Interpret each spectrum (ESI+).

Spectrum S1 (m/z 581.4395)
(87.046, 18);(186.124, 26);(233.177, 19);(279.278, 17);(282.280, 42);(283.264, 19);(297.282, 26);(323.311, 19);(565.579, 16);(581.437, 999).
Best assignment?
Ion formula probably C32H62NaO7+. A better scan would help confirm this. Elutes at 9.3 min.

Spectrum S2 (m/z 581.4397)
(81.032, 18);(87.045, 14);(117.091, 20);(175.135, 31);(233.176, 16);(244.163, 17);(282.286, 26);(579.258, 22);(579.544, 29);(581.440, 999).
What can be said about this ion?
Ion formula probably C32H62NaO7+. A better scan would help confirm this. Elutes at 9.2 min.

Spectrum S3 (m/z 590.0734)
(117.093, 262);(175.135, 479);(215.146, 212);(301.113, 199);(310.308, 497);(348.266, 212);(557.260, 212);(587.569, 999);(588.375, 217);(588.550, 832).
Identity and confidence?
Unknown. Elutes at 9.2 min.

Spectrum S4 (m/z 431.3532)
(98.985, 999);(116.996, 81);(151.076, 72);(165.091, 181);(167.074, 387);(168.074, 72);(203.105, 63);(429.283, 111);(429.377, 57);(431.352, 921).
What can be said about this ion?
Ion formula probably C28H47O3+. A better scan would help confirm this. Much of the strong signal is not assigned to this ion. Elutes at 9.2 min.

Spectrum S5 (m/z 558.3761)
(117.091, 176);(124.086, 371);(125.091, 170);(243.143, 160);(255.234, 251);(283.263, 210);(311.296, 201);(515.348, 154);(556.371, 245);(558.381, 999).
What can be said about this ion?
Low-mass fragments fit 124.086 C6H10N3+, 117.091 C6H13O2+. Elutes at 9.1 min.

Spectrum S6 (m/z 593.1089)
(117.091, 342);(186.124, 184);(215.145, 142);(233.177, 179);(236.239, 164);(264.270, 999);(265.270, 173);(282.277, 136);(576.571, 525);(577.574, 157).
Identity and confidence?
Low-mass fragments fit 117.091 C6H13O2+. Elutes at 9.3 min.

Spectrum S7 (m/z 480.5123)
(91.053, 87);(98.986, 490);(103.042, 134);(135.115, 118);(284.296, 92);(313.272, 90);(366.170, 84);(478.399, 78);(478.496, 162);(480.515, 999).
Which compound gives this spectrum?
Ion formula probably C32H66NO+. A better scan would help confirm this. Elutes at 9.3 min.

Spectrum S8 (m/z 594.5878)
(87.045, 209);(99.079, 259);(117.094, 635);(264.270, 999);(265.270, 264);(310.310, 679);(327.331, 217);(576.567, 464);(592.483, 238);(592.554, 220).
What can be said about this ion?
Low-mass fragments fit 87.045 C4H7O2+. Elutes at 9.3 min.

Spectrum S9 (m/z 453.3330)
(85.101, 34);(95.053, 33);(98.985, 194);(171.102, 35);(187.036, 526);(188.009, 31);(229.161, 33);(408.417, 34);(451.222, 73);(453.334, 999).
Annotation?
Ion formula probably C30H45O3+. A better scan would help confirm this. Elutes at 9.2 min.

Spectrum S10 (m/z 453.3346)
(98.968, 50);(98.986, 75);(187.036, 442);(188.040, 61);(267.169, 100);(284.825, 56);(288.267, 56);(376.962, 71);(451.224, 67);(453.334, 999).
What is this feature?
Ion formula probably C30H45O3+. A better scan would help confirm this. Elutes at 9.2 min.

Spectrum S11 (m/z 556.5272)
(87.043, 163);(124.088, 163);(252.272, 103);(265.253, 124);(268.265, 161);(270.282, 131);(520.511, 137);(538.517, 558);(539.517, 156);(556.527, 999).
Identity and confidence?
The ion is C34H70NO4+. A better scan would help confirm this. Elutes at 9.4 min.

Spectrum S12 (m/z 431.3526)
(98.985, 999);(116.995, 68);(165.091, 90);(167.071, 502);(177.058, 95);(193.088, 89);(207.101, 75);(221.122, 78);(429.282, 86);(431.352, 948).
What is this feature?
The ion is C28H47O3+. A better scan would help confirm this. Elutes at 9.2 min.

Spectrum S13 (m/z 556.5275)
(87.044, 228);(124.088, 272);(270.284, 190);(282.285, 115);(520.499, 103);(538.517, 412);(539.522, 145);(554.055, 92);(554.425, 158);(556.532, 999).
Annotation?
The ion is C34H70NO4+. A better scan would help confirm this. Elutes at 9.3 min.

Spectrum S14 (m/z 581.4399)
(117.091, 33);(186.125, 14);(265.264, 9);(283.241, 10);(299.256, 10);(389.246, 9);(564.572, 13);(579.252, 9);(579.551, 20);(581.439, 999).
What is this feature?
Ion formula probably C32H62NaO7+. A better scan would help confirm this. Elutes at 9.2 min.

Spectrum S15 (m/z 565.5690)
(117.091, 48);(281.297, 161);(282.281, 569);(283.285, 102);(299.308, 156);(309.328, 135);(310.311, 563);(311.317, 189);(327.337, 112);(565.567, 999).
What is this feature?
The ion is C36H73N2O2+. A better scan would help confirm this. Elutes at 9.1 min.

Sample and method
Source: Homo sapiens
Acquired on: maXis
Preparation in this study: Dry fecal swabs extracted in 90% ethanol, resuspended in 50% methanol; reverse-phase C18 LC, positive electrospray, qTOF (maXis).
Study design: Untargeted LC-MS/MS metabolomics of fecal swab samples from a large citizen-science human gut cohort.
Clinical group: healthy
Material: feces
Extract: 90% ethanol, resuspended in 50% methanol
Project: AmericanGut3K dataset
Keywords: Fecal
